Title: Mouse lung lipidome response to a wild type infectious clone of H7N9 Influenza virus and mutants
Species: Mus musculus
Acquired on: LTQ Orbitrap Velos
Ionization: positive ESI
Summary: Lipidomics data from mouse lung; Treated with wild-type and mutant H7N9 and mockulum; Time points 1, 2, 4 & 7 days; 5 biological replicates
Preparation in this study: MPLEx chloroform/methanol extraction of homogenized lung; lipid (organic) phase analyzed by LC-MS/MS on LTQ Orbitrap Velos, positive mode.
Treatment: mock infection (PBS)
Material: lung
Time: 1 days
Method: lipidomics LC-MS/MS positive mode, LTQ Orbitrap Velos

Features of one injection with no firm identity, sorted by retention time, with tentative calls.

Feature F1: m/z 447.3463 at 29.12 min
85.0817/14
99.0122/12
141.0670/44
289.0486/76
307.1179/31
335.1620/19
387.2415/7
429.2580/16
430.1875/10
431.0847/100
Best ion formula, uncertain: C28H47O4+. This scan alone may not settle the call. Some main peaks are unassigned, so the spectrum may be mixed.

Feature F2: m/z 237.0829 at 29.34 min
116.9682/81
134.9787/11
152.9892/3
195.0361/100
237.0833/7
Likely calcium adduct ion: CaC8H21O3S+.

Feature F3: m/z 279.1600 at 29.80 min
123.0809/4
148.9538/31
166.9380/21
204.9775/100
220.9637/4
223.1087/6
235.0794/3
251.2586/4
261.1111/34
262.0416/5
Best ion formula, uncertain: C16H23O4+. This scan alone may not settle the call. Some main peaks are unassigned, so the spectrum may be mixed.

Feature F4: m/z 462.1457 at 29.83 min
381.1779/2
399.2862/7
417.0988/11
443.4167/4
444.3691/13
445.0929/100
Likely siloxane background ion. This scan alone may not settle the call.

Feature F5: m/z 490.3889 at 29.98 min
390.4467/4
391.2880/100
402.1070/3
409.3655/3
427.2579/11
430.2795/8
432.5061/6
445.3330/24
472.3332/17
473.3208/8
Best ion formula, uncertain: C30H52NO4+.

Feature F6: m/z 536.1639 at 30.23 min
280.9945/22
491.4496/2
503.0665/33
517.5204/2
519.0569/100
Likely siloxane background ion. This scan alone may not settle the call.

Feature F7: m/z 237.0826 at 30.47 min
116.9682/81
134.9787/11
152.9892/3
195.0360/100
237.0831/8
Likely calcium adduct ion: CaC8H21O3S+.

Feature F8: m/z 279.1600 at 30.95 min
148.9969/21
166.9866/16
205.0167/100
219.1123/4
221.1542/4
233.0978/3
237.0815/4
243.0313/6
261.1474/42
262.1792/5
Best ion formula, uncertain: C16H23O4+. This scan alone may not settle the call. Some main peaks are unassigned, so the spectrum may be mixed.
